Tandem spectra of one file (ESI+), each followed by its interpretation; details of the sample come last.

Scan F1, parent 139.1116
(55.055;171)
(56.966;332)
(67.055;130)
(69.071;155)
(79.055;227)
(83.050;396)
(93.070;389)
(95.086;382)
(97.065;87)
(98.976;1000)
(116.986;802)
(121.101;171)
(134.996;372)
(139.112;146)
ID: Likely formula C9H14O ([M+H]+, ion C9H15O+). Much of the strong signal is not assigned to this ion. CE 27.5.

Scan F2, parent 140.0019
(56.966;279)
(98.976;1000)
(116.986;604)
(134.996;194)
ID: Reads as inorganic or metal-containing ion. CE 27.5.

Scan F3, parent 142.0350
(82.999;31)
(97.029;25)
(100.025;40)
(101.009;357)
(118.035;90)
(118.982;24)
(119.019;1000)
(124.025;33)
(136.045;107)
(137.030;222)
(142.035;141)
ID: Likely magnesium adduct ion: MgC4H8NO3+. CE 27.5.

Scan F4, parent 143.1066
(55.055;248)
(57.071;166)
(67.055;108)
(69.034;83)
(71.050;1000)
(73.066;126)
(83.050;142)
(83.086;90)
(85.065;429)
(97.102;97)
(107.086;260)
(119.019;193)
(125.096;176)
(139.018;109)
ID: Likely formula C8H14O2 ([M+H]+, ion C8H15O2+). CE 27.5.
Fragment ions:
  125.096 C8H13O+
  107.086 C8H11+
  97.102 C7H13+
  85.065 C5H9O+
  83.086 C6H11+
  83.050 C5H7O+
  73.066 C4H9O+
  71.050 C4H7O+
  69.034 C4H5O+
  67.055 C5H7+
  57.071 C4H9+
  55.055 C4H7+

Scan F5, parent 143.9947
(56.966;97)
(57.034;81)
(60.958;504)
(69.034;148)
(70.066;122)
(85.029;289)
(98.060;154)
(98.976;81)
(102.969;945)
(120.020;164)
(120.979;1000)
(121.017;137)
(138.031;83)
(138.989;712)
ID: Reads as inorganic or metal-containing ion. CE 27.5.

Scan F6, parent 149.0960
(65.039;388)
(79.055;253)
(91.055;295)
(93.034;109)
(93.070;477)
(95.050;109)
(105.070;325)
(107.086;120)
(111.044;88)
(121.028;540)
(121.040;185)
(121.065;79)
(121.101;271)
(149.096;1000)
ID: Composition C10H13O+; not identified further. CE 27.5.
Fragment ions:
  149.096 C10H13O+ (precursor)
  121.101 C9H13+
  121.065 C8H9O+
  107.086 C8H11+
  105.070 C8H9+
  95.050 C6H7O+
  93.070 C7H9+
  93.034 C6H5O+
  91.055 C7H7+
  79.055 C6H7+
  65.039 C5H5+

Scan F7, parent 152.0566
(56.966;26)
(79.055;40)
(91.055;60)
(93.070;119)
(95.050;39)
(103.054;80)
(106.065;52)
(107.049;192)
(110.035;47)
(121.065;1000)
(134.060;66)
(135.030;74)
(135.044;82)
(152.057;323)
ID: Best ion formula, uncertain: C5H6N5O+. This spectrum alone may not be enough to confirm it. Much of the strong signal is not assigned to this ion. CE 27.5.

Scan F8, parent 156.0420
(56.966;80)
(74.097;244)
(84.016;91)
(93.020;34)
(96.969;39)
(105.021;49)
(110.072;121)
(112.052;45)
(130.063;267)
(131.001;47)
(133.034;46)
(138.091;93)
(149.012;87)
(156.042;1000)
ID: Losses from the precursor: CO2 to 112.052, C3H9N to 96.969. CE 27.5.

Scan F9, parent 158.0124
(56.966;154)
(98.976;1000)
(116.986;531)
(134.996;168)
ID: Likely calcium adduct ion: CaC4H8NO3+. CE 27.5.

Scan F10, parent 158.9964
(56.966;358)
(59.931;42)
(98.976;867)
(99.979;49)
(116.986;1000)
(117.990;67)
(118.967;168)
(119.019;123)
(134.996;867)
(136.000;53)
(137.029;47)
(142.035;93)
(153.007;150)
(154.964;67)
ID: Likely calcium adduct ion: CaC4H7O4+. CE 27.5.

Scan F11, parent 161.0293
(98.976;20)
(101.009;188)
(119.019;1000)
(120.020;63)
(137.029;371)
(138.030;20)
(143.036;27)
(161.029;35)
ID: Likely magnesium adduct ion: MgC4H9O5+. CE 27.5.

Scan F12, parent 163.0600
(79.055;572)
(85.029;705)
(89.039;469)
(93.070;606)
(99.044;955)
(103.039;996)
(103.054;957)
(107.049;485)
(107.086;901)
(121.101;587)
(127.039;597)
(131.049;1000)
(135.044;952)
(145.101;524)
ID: Composition C6H11O5+; not identified further. Much of the strong signal is not assigned to this ion. CE 27.5.

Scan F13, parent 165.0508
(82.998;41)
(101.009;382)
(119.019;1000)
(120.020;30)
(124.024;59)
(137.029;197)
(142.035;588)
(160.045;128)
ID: Likely magnesium adduct ion: MgC6H9N2O2+. CE 27.5.

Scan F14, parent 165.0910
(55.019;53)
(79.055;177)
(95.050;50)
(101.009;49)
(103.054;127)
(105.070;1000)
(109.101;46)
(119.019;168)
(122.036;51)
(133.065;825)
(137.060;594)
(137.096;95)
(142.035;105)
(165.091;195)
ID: [M+H]+ of C10H12O2; probably Isoeugenol, CC=Cc1ccc(O)c(OC)c1 or a near isomer. Likely class: Phenols. CE 27.5.
Possible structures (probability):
  Isoeugenol, CC=Cc1ccc(O)c(OC)c1 as [M+H]+ (34%)
  4-(1-hydroxypropyl)-2-methoxyphenol, CCC(O)c1ccc(O)c(OC)c1 as [M+H-H2O]+ (9%)
  4-[(2S)-2-hydroxypropyl]-2-methoxyphenol, COc1cc(CC(C)O)ccc1O as [M+H-H2O]+ (5%)
  2-methoxy-5-[(E)-prop-1-enyl]phenol, CC=Cc1ccc(OC)c(O)c1 as [M+H]+ (3%)
  something else (49%)
Fragment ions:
  165.091 C10H13O2+ (precursor)
  137.096 C9H13O+
  137.060 C8H9O2+
  133.065 C9H9O+
  109.101 C8H13+
  105.070 C8H9+
  103.054 C8H7+
  95.050 C6H7O+
  79.055 C6H7+
  55.019 C3H3O+

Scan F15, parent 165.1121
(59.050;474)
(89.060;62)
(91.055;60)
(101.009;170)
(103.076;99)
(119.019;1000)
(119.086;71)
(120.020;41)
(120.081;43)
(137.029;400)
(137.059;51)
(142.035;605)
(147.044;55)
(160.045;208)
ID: Best ion formula, uncertain: C7H17O4+. This spectrum alone may not be enough to confirm it. Much of the strong signal is not assigned to this ion. CE 27.5.

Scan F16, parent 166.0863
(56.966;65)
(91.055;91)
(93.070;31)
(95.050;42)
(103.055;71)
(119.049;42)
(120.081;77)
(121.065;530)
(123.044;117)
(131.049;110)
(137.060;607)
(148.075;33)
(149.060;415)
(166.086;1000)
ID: [M+H]+ of C9H11NO2; best candidate, uncertain: Norsalsolinol, Oc1cc2c(cc1O)CNCC2. CE 27.5.
Possible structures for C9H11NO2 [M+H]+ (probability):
  Norsalsolinol, Oc1cc2c(cc1O)CNCC2 (60%)
  5-methyl-2,3-dihydro-1H-isoindole-4,6-diol, Cc1c(O)cc2c(c1O)CNC2 (7%)
  3-(azetidin-3-yl)benzene-1,2-diol, Oc1cccc(C2CNC2)c1O (7%)
  1,2,3,4-tetrahydroisoquinoline-7,8-diol, Oc1ccc2c(c1O)CNCC2 (4%)
  something else (22%)
Fragment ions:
  166.086 C9H12NO2+ (precursor)
  149.060 C9H9O2+
  148.075 C9H10NO+
  137.060 C8H9O2+
  131.049 C9H7O+
  123.044 C7H7O2+
  121.065 C8H9O+
  120.081 C8H10N+
  119.049 C8H7O+
  103.055 C8H7+
  95.050 C6H7O+
  93.070 C7H9+
  91.055 C7H7+

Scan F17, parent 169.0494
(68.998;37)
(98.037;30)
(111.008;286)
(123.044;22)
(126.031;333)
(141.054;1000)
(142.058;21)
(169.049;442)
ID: [M+H]+ of C8H8O4; best candidate, uncertain: 2,6-Dimethoxyquinone, COC1=CC(=O)C=C(OC)C1=O. CE 27.5.
Possible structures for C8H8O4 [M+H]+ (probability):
  2,6-Dimethoxyquinone, COC1=CC(=O)C=C(OC)C1=O (58%)
  2,5-Dimethoxy-1,4-benzoquinone, COC1=CC(=O)C(OC)=CC1=O (14%)
  4,5-dimethoxycyclohexa-3,5-diene-1,2-dione, COC1=CC(=O)C(=O)C=C1OC (5%)
  3,5-dimethoxycyclohexa-3,5-diene-1,2-dione, COC1=CC(=O)C(=O)C(OC)=C1 (4%)
  something else (19%)
Fragment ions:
  169.049 C8H9O4+ (precursor)
  141.054 C7H9O3+
  126.031 C6H6O3+•
  111.008 C5H3O3+

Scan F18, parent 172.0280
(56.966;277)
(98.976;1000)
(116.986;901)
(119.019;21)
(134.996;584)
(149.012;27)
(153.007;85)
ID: Likely calcium adduct ion: CaC5H10NO3+. CE 27.5.

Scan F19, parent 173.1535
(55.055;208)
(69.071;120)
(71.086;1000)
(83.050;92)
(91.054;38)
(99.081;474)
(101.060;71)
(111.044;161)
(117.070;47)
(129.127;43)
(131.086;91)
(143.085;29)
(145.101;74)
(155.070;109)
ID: Likely formula C10H20O2 ([M+H]+, ion C10H21O2+). CE 27.5.
Fragment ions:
  129.127 C8H17O+
  101.060 C5H9O2+
  99.081 C6H11O+
  83.050 C5H7O+
  71.086 C5H11+
  69.071 C5H9+
  55.055 C4H7+

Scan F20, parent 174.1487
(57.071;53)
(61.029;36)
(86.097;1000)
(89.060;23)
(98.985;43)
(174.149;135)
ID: [M+H]+ of C9H19NO2; best candidate, uncertain: ethyl 3-(butylamino)propanoate, CCCCNCCC(=O)OCC. CE 27.5.
Possible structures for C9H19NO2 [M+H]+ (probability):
  ethyl 3-(butylamino)propanoate, CCCCNCCC(=O)OCC (64%)
  something else (36%)
Fragment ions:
  174.149 C9H20NO2+ (precursor)
  86.097 C5H12N+
  57.071 C4H9+

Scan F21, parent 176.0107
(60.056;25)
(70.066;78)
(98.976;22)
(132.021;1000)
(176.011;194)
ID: Candidate ion formulas, none certain: C6H7ClNO3+ (51% of fragment height). Losses from the precursor: CO2 to 132.021. CE 27.5.

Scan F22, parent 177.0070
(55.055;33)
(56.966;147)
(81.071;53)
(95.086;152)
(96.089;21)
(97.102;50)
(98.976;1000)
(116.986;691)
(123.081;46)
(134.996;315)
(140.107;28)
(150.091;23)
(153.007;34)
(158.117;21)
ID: Likely calcium adduct ion: CaC4H9O5+. CE 27.5.

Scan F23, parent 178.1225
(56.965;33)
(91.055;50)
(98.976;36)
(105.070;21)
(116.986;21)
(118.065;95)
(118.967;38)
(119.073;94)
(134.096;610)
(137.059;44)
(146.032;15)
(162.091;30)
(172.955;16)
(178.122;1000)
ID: Likely formula C11H15NO ([M+H]+, ion C11H16NO+). CE 27.5.
Fragment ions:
  178.122 C11H16NO+ (precursor)
  162.091 C10H12NO+
  134.096 C9H12N+
  119.073 C8H9N+•
  118.065 C8H8N+
  91.055 C7H7+

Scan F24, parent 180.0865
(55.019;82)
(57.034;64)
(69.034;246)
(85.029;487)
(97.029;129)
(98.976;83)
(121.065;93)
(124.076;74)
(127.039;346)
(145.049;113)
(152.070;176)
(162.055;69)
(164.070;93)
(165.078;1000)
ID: Composition C6H14NO5+; not identified further. CE 27.5.
Fragment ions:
  145.049 C6H9O4+
  127.039 C6H7O3+
  97.029 C5H5O2+
  85.029 C4H5O2+
  69.034 C4H5O+
  57.034 C3H5O+
  55.019 C3H3O+

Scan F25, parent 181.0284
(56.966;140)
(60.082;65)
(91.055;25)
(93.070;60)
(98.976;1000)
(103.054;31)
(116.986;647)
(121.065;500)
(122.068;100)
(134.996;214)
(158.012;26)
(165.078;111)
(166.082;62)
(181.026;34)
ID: Reads as inorganic or metal-containing ion. CE 27.5.

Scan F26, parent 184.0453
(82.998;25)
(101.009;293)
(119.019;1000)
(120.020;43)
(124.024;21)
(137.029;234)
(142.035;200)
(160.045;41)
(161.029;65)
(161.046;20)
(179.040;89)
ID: Likely magnesium adduct ion: MgC6H10NO4+. CE 27.5.

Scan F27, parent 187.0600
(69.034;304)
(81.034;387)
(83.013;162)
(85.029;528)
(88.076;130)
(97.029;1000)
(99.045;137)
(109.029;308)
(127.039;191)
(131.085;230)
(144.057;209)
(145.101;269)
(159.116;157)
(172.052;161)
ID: Best ion formula, uncertain: C8H11O5+. This spectrum alone may not be enough to confirm it. CE 27.5.
Possible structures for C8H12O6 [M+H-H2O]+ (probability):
  CC(=O)OC1C2OCC(O2)C(O)C1O (14%)
  CC(=O)OC1C(O)C2COC(O2)C1O (13%)
  something else (73%)
Fragment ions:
  127.039 C6H7O3+
  109.029 C6H5O2+
  99.045 C5H7O2+
  97.029 C5H5O2+
  85.029 C4H5O2+
  83.013 C4H3O2+
  81.034 C5H5O+
  69.034 C4H5O+

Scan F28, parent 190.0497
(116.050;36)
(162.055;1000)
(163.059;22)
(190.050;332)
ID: [M+H]+ of C10H7NO3; best candidate, uncertain: Kynurenic acid, O=C(O)c1cc(=O)c2ccccc2[nH]1. CE 27.5.
Possible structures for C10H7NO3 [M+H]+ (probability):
  Kynurenic acid, O=C(O)c1cc(=O)c2ccccc2[nH]1 (65%)
  8-hydroxy-2-quinolinecarboxylic acid, O=C(O)c1ccc2cccc(O)c2n1 (5%)
  something else (30%)
Fragment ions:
  190.050 C10H8NO3+ (precursor)
  162.055 C9H8NO2+

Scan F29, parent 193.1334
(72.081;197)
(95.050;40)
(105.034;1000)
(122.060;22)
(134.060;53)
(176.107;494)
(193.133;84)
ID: [M+H]+ of C11H16N2O; best candidate, uncertain: Aminobutyl benzamide, NCCCCNC(=O)c1ccccc1. CE 27.5.
Possible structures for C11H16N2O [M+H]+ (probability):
  Aminobutyl benzamide, NCCCCNC(=O)c1ccccc1 (68%)
  something else (32%)
Fragment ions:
  193.133 C11H17N2O+ (precursor)
  176.107 C11H14NO+
  134.060 C8H8NO+
  105.034 C7H5O+
  95.050 C6H7O+
  72.081 C4H10N+

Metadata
Species named by the depositors: Aconitum carmichaelii
Mass spectrometer: Q Exactive
Study: Reference metabolome of Aconitum carmichaelii, several tissues, redundant spectra removed
